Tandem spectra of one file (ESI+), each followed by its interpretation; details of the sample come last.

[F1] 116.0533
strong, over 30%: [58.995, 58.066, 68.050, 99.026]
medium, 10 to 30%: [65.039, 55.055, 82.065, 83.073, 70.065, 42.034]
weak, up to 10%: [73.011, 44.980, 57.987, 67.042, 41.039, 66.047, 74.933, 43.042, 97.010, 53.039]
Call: Mass differences fit NH3 to 99.026, H2S to 82.065, CH4S to 68.050. Likely formula C5H9NS ([M+H]+, ion C5H10NS+). (p = 0.82).

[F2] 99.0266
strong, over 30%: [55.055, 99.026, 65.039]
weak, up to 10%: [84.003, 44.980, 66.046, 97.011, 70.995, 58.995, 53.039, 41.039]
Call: Mass differences fit H2S to 65.039. Likely formula C5H6S ([M+H]+, ion C5H7S+). (p = 0.80).
Structure candidates for C5H6S [M+H]+, most likely first: 3-Methylthiophene, Cc1ccsc1, p=0.30; penta-2,4-dienethial, C=CC=CC=S, p=0.14; 2-Methylthiophene, Cc1cccs1, p=0.10; other, p=0.46

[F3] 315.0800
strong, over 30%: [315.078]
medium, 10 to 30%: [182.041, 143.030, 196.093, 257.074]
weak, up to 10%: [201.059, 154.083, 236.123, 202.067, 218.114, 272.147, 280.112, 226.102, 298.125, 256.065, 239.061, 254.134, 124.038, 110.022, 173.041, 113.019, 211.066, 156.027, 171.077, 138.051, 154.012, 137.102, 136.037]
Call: Tentatively EDTA, O=C(O)CN(CCN(CC(=O)O)CC(=O)O)CC(=O)O (C10H16N2O8, [M+Na]+). Class: Carboxylic acids and derivatives. (p = 0.65).
Structure candidates for C10H16N2O8 [M+Na]+, most likely first: EDTA, O=C(O)CN(CCN(CC(=O)O)CC(=O)O)CC(=O)O, p=0.65; C=C(OO)N(CCN(CC(=O)O)CC(=O)O)C(=C)OO, p=0.04; C=COON(CCN(CC(=O)O)CC(=O)O)OOC=C, p=0.04; CC(=O)ON(CCN(CC(=O)O)CC(=O)O)CC(=O)O, p=0.04; other, p=0.23

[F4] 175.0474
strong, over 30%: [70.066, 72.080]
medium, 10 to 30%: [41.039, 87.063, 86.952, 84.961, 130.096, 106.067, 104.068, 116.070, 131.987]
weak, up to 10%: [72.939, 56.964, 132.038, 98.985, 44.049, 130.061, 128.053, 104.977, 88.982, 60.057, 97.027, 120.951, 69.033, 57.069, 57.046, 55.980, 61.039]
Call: By mass alone: 44.049 C2H6N+, 41.039 C3H5+.

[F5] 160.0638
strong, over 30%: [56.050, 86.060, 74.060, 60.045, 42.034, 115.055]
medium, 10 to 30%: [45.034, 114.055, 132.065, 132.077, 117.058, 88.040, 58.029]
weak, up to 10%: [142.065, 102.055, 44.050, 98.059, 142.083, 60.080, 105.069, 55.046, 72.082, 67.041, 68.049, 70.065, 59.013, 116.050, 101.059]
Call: Mass differences fit HNCO to 117.058. By mass alone: 115.055 C9H7+, 56.050 C3H6N+, 44.050 C2H6N+, 42.034 C2H4N+.

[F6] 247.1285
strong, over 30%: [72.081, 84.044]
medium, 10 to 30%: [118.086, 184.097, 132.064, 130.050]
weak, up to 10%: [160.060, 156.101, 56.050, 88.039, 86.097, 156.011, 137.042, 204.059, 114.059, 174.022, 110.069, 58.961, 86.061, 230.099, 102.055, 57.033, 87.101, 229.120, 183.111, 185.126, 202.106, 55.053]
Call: Mass differences fit C5H7NO3 to 118.086. Tentatively gamma-glutamylvaline, CC(C)C(NC(=O)CCC(N)C(=O)O)C(=O)O (C10H18N2O5, [M+H]+). Class: Carboxylic acids and derivatives. (p = 0.68).
Structure candidates for C10H18N2O5 [M+H]+, most likely first: gamma-glutamylvaline, CC(C)C(NC(=O)CCC(N)C(=O)O)C(=O)O, p=0.68; 2-amino-5-[[(1S)-1-carboxybutyl]amino]-5-oxopentanoic acid, CCCC(NC(=O)CCC(N)C(=O)O)C(=O)O, p=0.04; other, p=0.28

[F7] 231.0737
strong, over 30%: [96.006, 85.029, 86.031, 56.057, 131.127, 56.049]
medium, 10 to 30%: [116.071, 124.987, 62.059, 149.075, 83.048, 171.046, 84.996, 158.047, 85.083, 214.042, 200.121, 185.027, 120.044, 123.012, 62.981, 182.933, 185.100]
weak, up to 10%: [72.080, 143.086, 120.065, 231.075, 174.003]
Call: Tentatively Kynurenine, Nc1ccccc1C(=O)CC(N)C(=O)O (C10H12N2O3, [M+Na]+).

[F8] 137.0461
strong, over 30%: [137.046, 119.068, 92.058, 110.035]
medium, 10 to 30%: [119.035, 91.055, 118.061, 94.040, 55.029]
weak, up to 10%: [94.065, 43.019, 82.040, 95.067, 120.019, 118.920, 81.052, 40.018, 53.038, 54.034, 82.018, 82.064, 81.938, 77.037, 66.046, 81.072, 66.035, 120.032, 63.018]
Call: Mass differences fit H2O to 119.035, HCN to 110.035, HNCO to 94.040. Likely formula C5H4N4O ([M+H]+, ion C5H5N4O+).

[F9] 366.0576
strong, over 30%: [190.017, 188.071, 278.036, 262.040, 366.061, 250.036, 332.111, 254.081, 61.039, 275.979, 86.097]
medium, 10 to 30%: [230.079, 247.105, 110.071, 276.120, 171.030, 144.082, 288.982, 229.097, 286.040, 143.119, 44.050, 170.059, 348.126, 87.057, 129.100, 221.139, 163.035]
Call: By mass alone: 86.097 C5H12N+, 44.050 C2H6N+. Commonly read as 86.097 (leucine or isoleucine immonium), though other structures fit.

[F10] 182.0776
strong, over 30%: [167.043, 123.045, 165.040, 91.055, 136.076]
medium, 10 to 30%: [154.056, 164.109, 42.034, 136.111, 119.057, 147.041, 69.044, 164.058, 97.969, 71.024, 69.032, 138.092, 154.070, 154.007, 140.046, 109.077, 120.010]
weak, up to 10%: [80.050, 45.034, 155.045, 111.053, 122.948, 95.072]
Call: Mass differences fit H2O + NH3 to 147.041. By mass alone: 45.034 C2H5O+, 42.034 C2H4N+.

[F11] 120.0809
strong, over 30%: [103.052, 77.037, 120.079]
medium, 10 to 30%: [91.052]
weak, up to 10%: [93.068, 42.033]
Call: Tentative composition C8H10N+. This spectrum alone may not be enough to confirm it.

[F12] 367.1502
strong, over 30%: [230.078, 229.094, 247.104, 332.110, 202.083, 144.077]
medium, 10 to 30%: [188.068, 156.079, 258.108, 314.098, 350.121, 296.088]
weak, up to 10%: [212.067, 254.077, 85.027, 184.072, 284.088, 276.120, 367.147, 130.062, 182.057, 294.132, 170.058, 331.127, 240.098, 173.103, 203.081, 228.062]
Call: [M+H]+ of C17H22N2O7; probably 1-beta-D-Glucopyranosyl-L-tryptophan, NC(Cc1cn(C2OC(CO)C(O)C(O)C2O)c2ccccc12)C(=O)O or a near isomer. (p = 0.75).
Structure candidates for C17H22N2O7 [M+H]+, most likely first: Tryptophan 2-C-mannoside, NC(Cc1c(C2OC(CO)C(O)C(O)C2O)[nH]c2ccccc12)C(=O)O, p=0.30; O=C(O)C1Cc2c([nH]c3ccccc23)C(C(O)C(O)C(O)C(O)CO)N1, p=0.12; 1-beta-D-Glucopyranosyl-L-tryptophan, NC(Cc1cn(C2OC(CO)C(O)C(O)C2O)c2ccccc12)C(=O)O, p=0.10; other, p=0.48

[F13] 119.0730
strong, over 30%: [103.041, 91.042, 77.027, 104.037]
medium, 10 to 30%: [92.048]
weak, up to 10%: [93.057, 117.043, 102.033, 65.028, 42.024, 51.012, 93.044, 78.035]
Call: Mass differences fit C2H4 to 91.042, C3H6 to 77.027.

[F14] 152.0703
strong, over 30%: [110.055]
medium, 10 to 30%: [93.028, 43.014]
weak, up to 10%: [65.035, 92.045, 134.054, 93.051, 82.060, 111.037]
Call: Tentative composition C8H10NO2+. This spectrum alone may not be enough to confirm it. Much of the strong signal is not assigned to this ion.

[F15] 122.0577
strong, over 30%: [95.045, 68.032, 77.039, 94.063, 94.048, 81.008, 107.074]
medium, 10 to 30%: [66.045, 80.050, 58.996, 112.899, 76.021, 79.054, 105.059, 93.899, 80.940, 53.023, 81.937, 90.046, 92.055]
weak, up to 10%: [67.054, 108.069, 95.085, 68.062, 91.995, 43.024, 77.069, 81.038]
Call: Mass differences fit CO to 94.063. By mass alone: 80.050 C5H6N+, 79.054 C6H7+, 67.054 C5H7+.

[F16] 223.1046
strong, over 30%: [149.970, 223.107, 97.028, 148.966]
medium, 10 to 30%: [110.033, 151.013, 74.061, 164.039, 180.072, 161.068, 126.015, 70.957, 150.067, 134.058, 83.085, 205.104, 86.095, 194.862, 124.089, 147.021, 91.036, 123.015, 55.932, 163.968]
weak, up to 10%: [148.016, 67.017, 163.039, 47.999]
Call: By mass alone: 83.085 C6H11+.

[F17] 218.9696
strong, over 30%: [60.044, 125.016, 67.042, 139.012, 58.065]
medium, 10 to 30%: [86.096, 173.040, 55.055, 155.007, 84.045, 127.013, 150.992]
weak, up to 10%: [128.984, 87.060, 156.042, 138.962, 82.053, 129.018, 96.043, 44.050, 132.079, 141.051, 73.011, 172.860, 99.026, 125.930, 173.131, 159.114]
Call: Mass differences fit SO3 to 139.012.

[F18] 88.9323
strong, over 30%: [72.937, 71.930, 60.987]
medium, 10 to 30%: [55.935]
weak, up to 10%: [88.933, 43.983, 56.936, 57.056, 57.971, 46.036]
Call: Reads as inorganic or metal-containing ion. (p = 0.80).

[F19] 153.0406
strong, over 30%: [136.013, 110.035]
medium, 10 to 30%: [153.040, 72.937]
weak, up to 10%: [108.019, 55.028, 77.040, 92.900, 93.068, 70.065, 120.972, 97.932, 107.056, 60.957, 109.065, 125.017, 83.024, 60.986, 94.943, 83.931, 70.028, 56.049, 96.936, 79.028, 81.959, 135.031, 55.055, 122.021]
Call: Mass differences fit NH3 to 136.013, HNCO to 110.035. Tentatively Oxypurinol, O=c1nc2[nH][nH]cc-2c(=O)[nH]1 (C5H4N4O2, [M+H]+). (p = 0.58).
Structure candidates for C5H4N4O2 [M+H]+, most likely first: Oxypurinol, O=c1nc2[nH][nH]cc-2c(=O)[nH]1, p=0.58; other, p=0.42

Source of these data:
Sample origin: Homo sapiens
Instrument: 6545 Q-TOF LC/MS
Study: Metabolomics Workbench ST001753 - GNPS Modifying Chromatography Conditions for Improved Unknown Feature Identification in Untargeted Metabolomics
Keywords: GNPS
